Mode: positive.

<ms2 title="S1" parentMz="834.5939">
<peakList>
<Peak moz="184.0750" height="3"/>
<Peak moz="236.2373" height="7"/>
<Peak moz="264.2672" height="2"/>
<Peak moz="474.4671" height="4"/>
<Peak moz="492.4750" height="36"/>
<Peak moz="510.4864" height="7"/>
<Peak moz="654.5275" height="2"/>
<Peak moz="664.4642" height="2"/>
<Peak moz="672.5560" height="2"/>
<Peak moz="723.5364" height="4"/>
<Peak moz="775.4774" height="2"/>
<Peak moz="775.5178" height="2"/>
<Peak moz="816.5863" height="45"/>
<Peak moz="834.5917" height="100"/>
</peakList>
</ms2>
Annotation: A weak lead: Hex2Cer 32:1;O2, C44H83NO13, [M+H]+. Confidence 0.56. tR 5.2 min.
Peak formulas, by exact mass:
  834.5917: C44H84NO13+ (precursor)
  816.5863: C44H82NO12+
  775.5178: C41H75O13+
  723.5364: C42H75O9+
  672.5560: C42H74NO5+
  664.4642: C34H66NO11+
  654.5275: C38H72NO7+
  510.4864: C32H64NO3+
  492.4750: C32H62NO2+
  474.4671: C32H60NO+
  264.2672: C18H34N+
  236.2373: C16H30N+
  184.0750: C12H10NO+

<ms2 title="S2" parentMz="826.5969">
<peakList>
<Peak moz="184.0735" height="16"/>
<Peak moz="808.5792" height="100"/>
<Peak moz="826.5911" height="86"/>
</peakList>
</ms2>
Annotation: Likely the lipid PC 38:4;O (C46H84NO9P, [M+H]+). Confidence 0.71. tR 5.3 min.
Peak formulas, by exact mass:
  826.5911: C46H85NO9P+ (precursor)
  808.5792: C46H83NO8P+
  184.0735: C5H15NO4P+

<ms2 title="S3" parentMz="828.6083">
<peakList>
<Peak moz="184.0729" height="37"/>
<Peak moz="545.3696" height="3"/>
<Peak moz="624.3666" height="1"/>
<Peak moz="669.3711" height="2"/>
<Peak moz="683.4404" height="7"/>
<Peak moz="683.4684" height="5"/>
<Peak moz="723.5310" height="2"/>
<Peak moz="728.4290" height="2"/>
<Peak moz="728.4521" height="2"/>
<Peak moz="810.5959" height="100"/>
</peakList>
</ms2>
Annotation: A weak lead: PC 38:3;O, C46H86NO9P, [M+H]+. Confidence 0.61. tR 5.3 min.
Peak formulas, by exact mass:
  810.5959: C46H85NO8P+
  184.0729: C5H15NO4P+

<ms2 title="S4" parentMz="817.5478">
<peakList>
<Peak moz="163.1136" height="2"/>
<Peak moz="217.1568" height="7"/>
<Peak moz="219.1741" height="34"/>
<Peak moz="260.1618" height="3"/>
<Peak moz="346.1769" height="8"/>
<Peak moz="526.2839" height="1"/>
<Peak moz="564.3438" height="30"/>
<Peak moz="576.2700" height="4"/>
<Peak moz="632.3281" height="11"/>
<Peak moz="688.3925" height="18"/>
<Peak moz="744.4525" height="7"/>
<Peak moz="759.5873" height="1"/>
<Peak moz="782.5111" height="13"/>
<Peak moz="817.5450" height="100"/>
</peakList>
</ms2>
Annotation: C48H73N4O7+; most likely C48H69N3O7 as [M+NH4]+. No structure assigned. Class: Benzene and substituted derivatives. Confidence 0.74. tR 5.3 min.
Possible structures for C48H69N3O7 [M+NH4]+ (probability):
  CC(C)(C)c1cc(Cn2c(=O)n(Cc3cc(C(C)(C)C)c(O)c(C(C)(C)C)c3)c(=O)n(C(O)c3cc(C(C)(C)C)c(O)c(C(C)(C)C)c3)c2=O)cc(C(C)(C)C)c1O (in silico), p=0.12
  CC(C)(C)c1cc(Cn2c(=O)n(Cc3cc(C(C)(C)C)c(O)c(C(C)(C)C)c3)c(=O)n(Cc3cc(C(C)(C)C)c(O)c(C(C)(C)CO)c3)c2=O)cc(C(C)(C)C)c1O (in silico), p=0.04
  not listed, p=0.84
Peak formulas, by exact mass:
  817.5450: C48H73N4O7+ (precursor)
  782.5111: C48H68N3O6+
  744.4525: C44H62N3O7+
  688.3925: C40H54N3O7+
  632.3281: C36H46N3O7+
  576.2700: C32H38N3O7+
  564.3438: C33H46N3O5+
  219.1741: C15H23O+
  217.1568: C13H19N3+•

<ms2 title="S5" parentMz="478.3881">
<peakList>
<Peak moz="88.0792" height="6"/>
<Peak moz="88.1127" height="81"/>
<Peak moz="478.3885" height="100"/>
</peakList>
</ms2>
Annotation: Tentative composition C29H52NO4+. Confidence 0.85. tR 5.4 min.
Peak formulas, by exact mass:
  478.3885: C29H52NO4+ (precursor)
  88.1127: C5H14N+

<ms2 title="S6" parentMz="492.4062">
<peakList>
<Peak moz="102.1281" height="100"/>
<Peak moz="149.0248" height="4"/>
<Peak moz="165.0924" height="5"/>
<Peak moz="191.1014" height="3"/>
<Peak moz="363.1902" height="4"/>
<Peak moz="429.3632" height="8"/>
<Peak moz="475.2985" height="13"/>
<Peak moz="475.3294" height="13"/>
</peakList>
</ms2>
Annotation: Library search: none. Formula candidates: C30H54NO4+, score 0.39. Fragments with one fitting formula: 102.1281 C6H16N+. tR 5.4 min.

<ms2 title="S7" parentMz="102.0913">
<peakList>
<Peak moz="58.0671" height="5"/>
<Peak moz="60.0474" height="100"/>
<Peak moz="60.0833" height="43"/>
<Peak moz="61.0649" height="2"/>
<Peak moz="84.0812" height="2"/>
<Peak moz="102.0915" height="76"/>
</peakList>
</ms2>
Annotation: Tentative composition C5H12NO+. tR 5.4 min.

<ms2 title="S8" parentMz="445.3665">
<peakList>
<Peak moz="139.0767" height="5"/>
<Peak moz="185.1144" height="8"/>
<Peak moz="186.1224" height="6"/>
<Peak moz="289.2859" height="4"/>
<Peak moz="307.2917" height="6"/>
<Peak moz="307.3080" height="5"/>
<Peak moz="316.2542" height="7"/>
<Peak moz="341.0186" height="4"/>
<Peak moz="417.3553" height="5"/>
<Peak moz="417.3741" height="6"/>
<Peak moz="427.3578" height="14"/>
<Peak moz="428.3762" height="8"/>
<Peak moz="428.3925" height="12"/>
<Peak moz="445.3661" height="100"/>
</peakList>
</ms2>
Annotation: Tentative composition C29H49O3+. tR 5.5 min.

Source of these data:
Sample metadata: method: positive mode QTOF; run type: pooled QC
Project: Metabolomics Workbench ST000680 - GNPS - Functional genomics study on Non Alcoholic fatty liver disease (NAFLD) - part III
